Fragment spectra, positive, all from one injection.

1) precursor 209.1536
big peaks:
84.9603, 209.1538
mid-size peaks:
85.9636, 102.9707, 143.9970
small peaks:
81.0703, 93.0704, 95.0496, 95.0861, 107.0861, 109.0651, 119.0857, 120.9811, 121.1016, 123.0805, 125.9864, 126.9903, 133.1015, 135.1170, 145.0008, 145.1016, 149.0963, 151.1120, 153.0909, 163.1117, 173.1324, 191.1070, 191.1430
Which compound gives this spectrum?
The ion is C13H21O2+. This scan alone may not settle the call. tR 8.3 min.

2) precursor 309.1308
big peaks:
309.1311 [C14H22NaO6+ precursor]
mid-size peaks:
123.0807 [C8H11O+]
small peaks:
90.9772, 93.0703 [C7H9+], 95.0860 [C7H11+], 97.0654 [C6H9O+], 99.0442 [C5H7O2+], 107.0860 [C8H11+], 109.0652 [C7H9O+], 109.1016 [C8H13+], 111.0806 [C7H11O+], 113.0602 [C6H9O2+], 119.0854 [C9H11+], 121.1017 [C9H13+], 125.0965 [C8H13O+], 137.0963 [C9H13O+], 151.0749, 151.1120 [C10H15O+], 161.1329 [C12H17+], 163.1128 [C11H15O+], 177.1272 [C12H17O+], 179.1071 [C11H15O2+], 207.1012, 251.1271 [C12H20NaO4+ (C2H2O2 lost)], 251.1650, 253.1059 [C11H18NaO5+ (C3H4O lost)], 291.1603, 291.1960
Annotation?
Best ion formula, uncertain: C14H22NaO6+. This scan alone may not settle the call. (p = 0.72). tR 8.6 min.

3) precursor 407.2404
big peaks:
407.2423 [C21H36NaO6+ precursor]
mid-size peaks:
247.1667 [C14H24NaO2+]
small peaks:
79.9389, 90.9775, 97.0656 [C6H9O+], 109.1021, 119.0866 [C9H11+], 121.0634, 121.1017 [C9H13+], 123.0416 [C5H8NaO2+], 123.0807 [C8H11O+], 137.0592 [C8H9O2+], 151.0378 [C6H8NaO3+], 183.0629 [C7H12NaO4+], 193.0835 [C9H14NaO3+], 210.1094, 235.1321 [C12H20NaO3+], 246.7323, 277.1451, 347.1830 [C18H28NaO5+ (C3H8O lost)]
Annotation?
C21H36NaO6+; most likely C21H36O6 as [M+Na]+. No structure assigned. (p = 0.71). tR 8.5 min.

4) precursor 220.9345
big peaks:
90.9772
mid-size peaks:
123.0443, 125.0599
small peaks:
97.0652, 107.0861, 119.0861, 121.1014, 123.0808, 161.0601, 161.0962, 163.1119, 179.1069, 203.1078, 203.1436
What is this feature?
Formula: undetermined. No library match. tR 8.6 min.

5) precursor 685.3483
big peaks:
135.0806 [C9H11O+], 685.3486 [C40H49N2O8+ precursor]
mid-size peaks:
173.0962 [C12H13O+], 384.1805 [C22H26NO5+]
small peaks:
95.0498, 107.0495 [C7H7O+], 147.0806, 156.0656 [C7H10NO3+], 161.0961 [C11H13O+], 234.1130, 250.1079, 267.1392, 290.1396 [C16H20NO4+], 551.2783 [C31H39N2O7+]
Identity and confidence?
C40H49N2O8+; most likely C40H48N2O8 as [M+H]+. No structure assigned. (p = 0.88). tR 8.6 min.
Ranked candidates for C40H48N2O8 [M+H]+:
CC(C)(c1ccc(O)cc1)c1ccc(OCC(O)CNC(=O)CCC(=O)NCC(O)COc2ccc(C(C)(C)c3ccc(O)cc3)cc2)cc1 (in silico), p=0.22
not listed, p=0.78

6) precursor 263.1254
big peaks:
219.1356 [C12H20NaO2+ (CO2 lost)], 263.1262 [C13H20NaO4+ precursor]
mid-size peaks:
90.9773, 123.0810 [C8H11O+]
small peaks:
81.0705 [C6H9+], 93.0707 [C7H9+], 95.0862 [C7H11+], 97.0654 [C6H9O+], 105.0705 [C8H9+], 107.0863 [C8H11+], 109.0650 [C7H9O+], 109.1015 [C8H13+], 119.0858 [C9H11+], 121.1018 [C9H13+], 123.0449 [C7H7O2+], 123.1173 [C9H15+], 133.1018 [C10H13+], 145.1012 [C11H13+], 163.1113, 171.1013 [C9H15O3+ (C4H5NaO lost)], 177.1280 [C12H17O+ (CH3NaO3 lost)], 203.1065 [C13H15O2+ (H5NaO2 lost)], 203.1430, 205.1218, 217.1227, 219.1741, 245.1181, 245.1543
What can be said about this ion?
C13H20NaO4+; most likely C13H20O4 as [M+Na]+. No structure assigned. (p = 0.90). tR 8.7 min.

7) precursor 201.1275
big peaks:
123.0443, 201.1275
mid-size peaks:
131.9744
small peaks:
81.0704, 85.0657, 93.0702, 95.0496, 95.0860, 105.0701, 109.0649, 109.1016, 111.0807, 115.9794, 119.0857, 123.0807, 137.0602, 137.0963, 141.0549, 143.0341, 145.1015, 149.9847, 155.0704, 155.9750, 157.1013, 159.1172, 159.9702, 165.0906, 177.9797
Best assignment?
Best ion formula, uncertain: C14H17O+. tR 8.7 min.

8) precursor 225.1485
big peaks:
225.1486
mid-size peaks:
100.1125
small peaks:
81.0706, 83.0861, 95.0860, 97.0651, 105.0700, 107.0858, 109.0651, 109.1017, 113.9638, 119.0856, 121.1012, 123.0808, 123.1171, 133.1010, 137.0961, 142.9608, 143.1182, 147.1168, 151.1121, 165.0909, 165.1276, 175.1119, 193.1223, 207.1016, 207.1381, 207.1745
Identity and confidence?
C13H21O3+; most likely C13H20O3 as [M+H]+. No structure assigned. tR 8.5 min.

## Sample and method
Acquired on: Q Exactive
Study design: Environmental metabolomics of seawater dissolved organic matter and sea spray aerosol collected during a spring dinoflagellate red tide at a coastal pier. Samples were taken on successive days to follow changes over the bloom.
Run type: blank
Method: positive mode
Title: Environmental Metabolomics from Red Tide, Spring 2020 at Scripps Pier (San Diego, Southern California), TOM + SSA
